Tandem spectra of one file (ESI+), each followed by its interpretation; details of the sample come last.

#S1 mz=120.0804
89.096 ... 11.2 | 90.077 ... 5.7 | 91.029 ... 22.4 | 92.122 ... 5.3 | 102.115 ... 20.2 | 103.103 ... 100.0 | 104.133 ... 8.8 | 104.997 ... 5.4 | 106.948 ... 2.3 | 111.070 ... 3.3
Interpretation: Ion formula probably C8H10N+. This scan alone may not settle the call. Much of the strong signal is not assigned to this ion. It comes off at 8.2 min.

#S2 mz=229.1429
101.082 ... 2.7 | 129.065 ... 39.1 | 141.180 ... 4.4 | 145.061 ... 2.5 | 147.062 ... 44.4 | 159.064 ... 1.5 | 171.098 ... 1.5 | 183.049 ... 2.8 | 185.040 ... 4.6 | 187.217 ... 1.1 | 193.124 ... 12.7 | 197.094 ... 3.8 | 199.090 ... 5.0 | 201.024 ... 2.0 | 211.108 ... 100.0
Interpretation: Ion formula C12H21O4+; adduct and structure open. This scan alone may not settle the call. Much of the strong signal is not assigned to this ion. It comes off at 8.4 min.

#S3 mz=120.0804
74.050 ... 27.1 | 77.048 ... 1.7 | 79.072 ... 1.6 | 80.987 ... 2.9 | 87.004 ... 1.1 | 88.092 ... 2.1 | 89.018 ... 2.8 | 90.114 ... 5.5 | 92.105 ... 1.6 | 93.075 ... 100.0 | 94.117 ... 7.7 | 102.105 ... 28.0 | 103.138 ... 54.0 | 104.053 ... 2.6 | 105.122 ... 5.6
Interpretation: Ion formula probably C8H10N+. This scan alone may not settle the call. Much of the strong signal is not assigned to this ion. It comes off at 8.3 min.

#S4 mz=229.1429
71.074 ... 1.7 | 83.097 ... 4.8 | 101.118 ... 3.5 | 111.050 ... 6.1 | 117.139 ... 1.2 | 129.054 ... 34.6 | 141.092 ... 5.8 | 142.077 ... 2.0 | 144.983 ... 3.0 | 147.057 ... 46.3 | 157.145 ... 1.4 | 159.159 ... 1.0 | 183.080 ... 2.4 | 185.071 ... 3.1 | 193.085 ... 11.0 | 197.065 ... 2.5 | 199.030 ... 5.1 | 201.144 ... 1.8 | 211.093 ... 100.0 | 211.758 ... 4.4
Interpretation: Ion formula C12H21O4+; adduct and structure open. This scan alone may not settle the call. Much of the strong signal is not assigned to this ion. It comes off at 8.3 min.

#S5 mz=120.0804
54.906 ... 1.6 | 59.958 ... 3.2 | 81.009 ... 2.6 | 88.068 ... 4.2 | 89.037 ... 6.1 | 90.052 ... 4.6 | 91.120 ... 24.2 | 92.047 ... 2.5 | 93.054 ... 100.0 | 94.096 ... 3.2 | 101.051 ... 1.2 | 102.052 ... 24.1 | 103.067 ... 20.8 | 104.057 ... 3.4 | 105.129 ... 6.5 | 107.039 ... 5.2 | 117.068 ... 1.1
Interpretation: Ion formula probably C8H10N+. This scan alone may not settle the call. Much of the strong signal is not assigned to this ion. It comes off at 8.4 min.

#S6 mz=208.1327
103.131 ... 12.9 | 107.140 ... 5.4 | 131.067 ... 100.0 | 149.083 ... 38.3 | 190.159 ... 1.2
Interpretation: Ion formula probably C12H18NO2+. This scan alone may not settle the call. Much of the strong signal is not assigned to this ion. It comes off at 8.4 min.

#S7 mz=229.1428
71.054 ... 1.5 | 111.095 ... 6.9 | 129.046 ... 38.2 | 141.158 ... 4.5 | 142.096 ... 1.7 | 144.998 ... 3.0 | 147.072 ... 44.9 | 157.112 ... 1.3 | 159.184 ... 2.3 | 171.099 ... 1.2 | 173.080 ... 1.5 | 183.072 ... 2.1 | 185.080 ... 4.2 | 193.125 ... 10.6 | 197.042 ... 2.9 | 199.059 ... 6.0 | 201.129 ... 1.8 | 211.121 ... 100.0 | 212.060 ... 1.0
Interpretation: Ion formula probably C12H21O4+. This scan alone may not settle the call. Much of the strong signal is not assigned to this ion. It comes off at 8.4 min.

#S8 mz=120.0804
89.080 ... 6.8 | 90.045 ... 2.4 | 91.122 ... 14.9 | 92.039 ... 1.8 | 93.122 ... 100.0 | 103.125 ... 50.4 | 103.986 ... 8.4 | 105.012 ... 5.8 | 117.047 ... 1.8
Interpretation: Ion formula probably C8H10N+. This scan alone may not settle the call. Much of the strong signal is not assigned to this ion. It comes off at 8.4 min.

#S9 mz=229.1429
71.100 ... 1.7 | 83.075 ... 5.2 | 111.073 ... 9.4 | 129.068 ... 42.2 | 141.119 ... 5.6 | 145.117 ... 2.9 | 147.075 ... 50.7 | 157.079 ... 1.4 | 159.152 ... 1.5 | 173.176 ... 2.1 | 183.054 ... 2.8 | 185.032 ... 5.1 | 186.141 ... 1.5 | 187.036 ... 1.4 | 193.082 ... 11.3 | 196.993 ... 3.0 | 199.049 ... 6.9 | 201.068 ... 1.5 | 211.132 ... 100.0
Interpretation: Ion formula probably C12H21O4+. This scan alone may not settle the call. Much of the strong signal is not assigned to this ion. It comes off at 8.4 min.

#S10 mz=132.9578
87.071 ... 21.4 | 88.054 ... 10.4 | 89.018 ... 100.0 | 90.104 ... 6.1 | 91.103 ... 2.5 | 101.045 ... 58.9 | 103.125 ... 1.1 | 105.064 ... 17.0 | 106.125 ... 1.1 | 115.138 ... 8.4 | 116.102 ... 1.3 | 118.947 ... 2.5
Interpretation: Reads as inorganic or metal-containing ion. This scan alone may not settle the call. It comes off at 8.4 min.

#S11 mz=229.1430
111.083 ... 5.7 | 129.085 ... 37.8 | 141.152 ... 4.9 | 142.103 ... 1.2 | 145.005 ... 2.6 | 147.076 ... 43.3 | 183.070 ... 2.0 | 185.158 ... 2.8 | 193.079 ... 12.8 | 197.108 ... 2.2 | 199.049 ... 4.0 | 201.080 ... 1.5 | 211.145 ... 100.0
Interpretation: Ion formula probably C12H21O4+. This scan alone may not settle the call. Much of the strong signal is not assigned to this ion. It comes off at 8.3 min.

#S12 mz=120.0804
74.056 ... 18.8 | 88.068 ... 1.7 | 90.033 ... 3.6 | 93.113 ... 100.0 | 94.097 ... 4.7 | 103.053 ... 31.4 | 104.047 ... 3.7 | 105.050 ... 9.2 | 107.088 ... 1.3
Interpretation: Ion formula probably C8H10N+. This scan alone may not settle the call. Much of the strong signal is not assigned to this ion. It comes off at 8.4 min.

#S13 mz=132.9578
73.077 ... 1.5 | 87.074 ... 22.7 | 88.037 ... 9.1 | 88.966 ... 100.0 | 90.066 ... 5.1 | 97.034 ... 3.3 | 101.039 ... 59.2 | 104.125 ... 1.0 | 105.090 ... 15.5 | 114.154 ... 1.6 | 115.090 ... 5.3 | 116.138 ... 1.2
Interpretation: Reads as inorganic or metal-containing ion. This scan alone may not settle the call. It comes off at 8.4 min.

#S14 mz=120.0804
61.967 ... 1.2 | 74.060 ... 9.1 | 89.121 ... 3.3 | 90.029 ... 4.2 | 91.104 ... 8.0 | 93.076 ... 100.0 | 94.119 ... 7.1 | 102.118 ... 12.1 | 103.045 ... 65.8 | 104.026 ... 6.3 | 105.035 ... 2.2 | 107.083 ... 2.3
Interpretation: Ion formula probably C8H10N+. This scan alone may not settle the call. Much of the strong signal is not assigned to this ion. It comes off at 8.3 min.

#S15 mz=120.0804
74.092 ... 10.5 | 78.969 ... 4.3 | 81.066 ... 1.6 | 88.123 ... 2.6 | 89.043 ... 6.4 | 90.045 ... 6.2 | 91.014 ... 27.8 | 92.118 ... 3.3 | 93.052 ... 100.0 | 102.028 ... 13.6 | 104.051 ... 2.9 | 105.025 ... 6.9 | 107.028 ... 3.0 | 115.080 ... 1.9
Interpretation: Ion formula probably C8H10N+. This scan alone may not settle the call. Much of the strong signal is not assigned to this ion. It comes off at 8.4 min.

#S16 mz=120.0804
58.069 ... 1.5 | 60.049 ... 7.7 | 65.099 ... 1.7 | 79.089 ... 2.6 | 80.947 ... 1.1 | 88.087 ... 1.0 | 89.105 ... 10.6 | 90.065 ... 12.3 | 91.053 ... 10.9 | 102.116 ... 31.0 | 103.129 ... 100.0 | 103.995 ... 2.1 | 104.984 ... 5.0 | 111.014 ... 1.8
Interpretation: Ion formula probably C8H10N+. This scan alone may not settle the call. Much of the strong signal is not assigned to this ion. It comes off at 8.3 min.

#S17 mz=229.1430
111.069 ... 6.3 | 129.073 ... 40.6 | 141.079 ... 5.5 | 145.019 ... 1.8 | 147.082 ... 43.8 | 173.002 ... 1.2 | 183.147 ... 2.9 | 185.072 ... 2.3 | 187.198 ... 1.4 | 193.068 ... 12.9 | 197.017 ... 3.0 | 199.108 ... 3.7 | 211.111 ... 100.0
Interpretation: Ion formula C12H21O4+; adduct and structure open. This scan alone may not settle the call. Much of the strong signal is not assigned to this ion. It comes off at 8.3 min.

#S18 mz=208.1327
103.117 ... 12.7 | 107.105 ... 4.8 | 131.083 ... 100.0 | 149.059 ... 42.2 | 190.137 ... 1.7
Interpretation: Ion formula probably C12H18NO2+. This scan alone may not settle the call. Much of the strong signal is not assigned to this ion. It comes off at 8.4 min.

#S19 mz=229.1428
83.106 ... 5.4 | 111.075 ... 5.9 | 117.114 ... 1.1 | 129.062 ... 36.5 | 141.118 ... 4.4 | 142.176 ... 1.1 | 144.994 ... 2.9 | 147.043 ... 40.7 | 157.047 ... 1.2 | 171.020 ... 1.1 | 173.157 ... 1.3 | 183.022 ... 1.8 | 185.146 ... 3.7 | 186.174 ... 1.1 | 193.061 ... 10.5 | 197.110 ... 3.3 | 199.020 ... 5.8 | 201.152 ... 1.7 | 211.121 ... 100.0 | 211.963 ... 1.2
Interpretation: Ion formula probably C12H21O4+. This scan alone may not settle the call. Much of the strong signal is not assigned to this ion. It comes off at 8.4 min.

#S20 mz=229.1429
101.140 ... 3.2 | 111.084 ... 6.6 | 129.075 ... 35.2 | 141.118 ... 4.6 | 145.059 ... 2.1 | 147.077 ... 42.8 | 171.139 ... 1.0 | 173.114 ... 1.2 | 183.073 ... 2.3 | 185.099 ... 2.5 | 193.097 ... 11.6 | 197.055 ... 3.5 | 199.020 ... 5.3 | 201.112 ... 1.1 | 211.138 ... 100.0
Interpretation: Ion formula probably C12H21O4+. This scan alone may not settle the call. Much of the strong signal is not assigned to this ion. It comes off at 8.3 min.

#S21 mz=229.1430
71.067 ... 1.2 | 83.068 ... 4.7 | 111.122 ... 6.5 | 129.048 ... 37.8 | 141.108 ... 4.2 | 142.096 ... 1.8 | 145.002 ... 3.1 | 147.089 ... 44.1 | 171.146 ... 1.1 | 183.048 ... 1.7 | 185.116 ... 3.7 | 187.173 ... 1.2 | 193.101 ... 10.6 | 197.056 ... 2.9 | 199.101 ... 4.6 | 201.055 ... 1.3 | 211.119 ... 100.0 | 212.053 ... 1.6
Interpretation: Ion formula probably C12H21O4+. This scan alone may not settle the call. Much of the strong signal is not assigned to this ion. It comes off at 8.3 min.

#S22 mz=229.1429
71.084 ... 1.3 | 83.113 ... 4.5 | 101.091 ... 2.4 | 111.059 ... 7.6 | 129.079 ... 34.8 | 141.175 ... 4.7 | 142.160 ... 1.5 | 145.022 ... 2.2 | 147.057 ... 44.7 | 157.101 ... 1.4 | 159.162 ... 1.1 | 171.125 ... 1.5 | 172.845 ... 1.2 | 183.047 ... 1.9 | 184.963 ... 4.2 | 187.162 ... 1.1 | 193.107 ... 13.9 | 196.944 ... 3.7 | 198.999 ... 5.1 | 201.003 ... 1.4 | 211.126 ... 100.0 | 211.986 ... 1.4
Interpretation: Ion formula probably C12H21O4+. This scan alone may not settle the call. Much of the strong signal is not assigned to this ion. It comes off at 8.3 min.

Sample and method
Sample origin: Homo sapiens
Instrument: LTQ Orbitrap Velos (Thermo Scientific)
Preparation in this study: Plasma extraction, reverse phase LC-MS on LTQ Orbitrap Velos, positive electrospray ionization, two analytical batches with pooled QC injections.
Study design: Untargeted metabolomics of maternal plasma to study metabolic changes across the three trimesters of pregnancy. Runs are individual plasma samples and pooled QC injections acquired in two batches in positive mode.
Sample metadata: material: maternal plasma
Project: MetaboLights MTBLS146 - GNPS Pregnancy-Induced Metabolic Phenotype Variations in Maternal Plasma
Tags: Homo sapiens
